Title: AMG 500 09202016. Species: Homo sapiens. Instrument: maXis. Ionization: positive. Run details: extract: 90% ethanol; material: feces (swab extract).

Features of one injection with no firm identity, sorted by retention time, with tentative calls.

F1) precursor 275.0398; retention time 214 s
91.054:3 122.999:5[C7H4Cl+ (loss of C9H9Cl)] 128.064:1 129.070:12[C10H9+ (loss of C6H4Cl2)] 130.073:2 132.964:2 155.062:2 158.976:100[C7H5Cl2+ (loss of C9H8)] 159.978:10 160.974:17 205.103:2 212.039:2 273.170:1 275.038:14[C16H13Cl2+ precursor]
What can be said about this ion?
Ion formula probably C16H13Cl2+.

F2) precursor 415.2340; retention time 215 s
81.071:15[C6H9+] 91.055:26[C7H7+] 93.069:17 95.087:20[C7H11+] 105.071:22[C8H9+] 107.086:28[C8H11+] 119.085:29[C9H11+] 121.102:18[C9H13+] 133.101:50[C10H13+] 175.149:100[C13H19+] 215.180:18[C16H23+] 233.191:26[C16H25O+ (loss of C5H10O7)] 235.169:18[C15H23O2+ (loss of C6H12O6)] 413.267:63
Best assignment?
Likely formula C21H34O8 ([M+H]+, ion C21H35O8+).

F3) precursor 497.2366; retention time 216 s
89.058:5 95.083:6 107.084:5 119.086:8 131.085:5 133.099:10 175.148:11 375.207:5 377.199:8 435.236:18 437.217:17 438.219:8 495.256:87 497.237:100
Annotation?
Ion formula probably C23H38NaO10+.

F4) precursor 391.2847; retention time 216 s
145.103:24 147.117:21[C11H15+] 199.149:10[C15H19+ (loss of C9H20O4)] 213.166:9 309.259:45[C23H33+ (loss of CH6O4)] 325.253:76[C23H33O+ (loss of CH6O3)] 326.257:24 337.253:16[C24H33O+ (loss of 3 H2O)] 353.247:34 355.264:65[C24H35O2+ (loss of 2 H2O)] 356.265:11 371.258:100 372.262:29 373.274:36[C24H37O3+ (loss of H2O)]
Identity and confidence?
The ion is C24H39O4+.

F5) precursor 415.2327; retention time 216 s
79.054:17[C6H7+] 83.086:14[C6H11+] 91.054:21[C7H7+] 95.087:21[C7H11+] 105.070:12[C8H9+] 119.085:34[C9H11+] 133.102:41[C10H13+] 134.106:12 159.115:13 175.149:100[C13H19+] 215.180:25[C16H23+] 233.194:17 293.210:14[C18H29O3+ (loss of C3H6O5)] 413.263:21
Best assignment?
Likely formula C21H34O8 ([M+H]+, ion C21H35O8+).

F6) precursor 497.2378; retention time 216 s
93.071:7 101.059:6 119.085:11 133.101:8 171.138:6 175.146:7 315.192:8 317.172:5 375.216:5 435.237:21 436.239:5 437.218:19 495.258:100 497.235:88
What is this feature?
Ion formula probably C23H38NaO10+.

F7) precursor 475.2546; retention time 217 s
91.053:15[C7H7+] 105.069:22[C8H9+] 119.085:34[C9H11+] 133.102:19[C10H13+] 147.119:15 175.148:100[C13H19+] 215.179:46[C16H23+] 233.190:25[C16H25O+] 235.166:22 277.007:26 353.233:17[C20H33O5+ (loss of C3H6O5)] 387.153:17 405.165:40 423.173:21
Identity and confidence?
Ion formula probably C23H39O10+. This scan alone may not settle the call.

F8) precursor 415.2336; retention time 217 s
93.068:11 95.086:20[C7H11+] 105.069:15[C8H9+] 107.085:14[C8H11+] 119.085:31[C9H11+] 131.084:8 133.103:18 134.105:9 147.116:6 175.149:100[C13H19+] 176.153:14 215.178:8[C16H23+] 233.192:15[C16H25O+ (loss of C5H10O7)] 413.262:7
What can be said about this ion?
Likely formula C21H34O8 ([M+H]+, ion C21H35O8+).
Structure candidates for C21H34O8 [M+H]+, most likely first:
CC(=O)OC(C)C=CC1=C(C)CC(OC2OC(CO)C(O)C(O)C2O)CC1(C)C (in silico): 11%
none of these: 89%
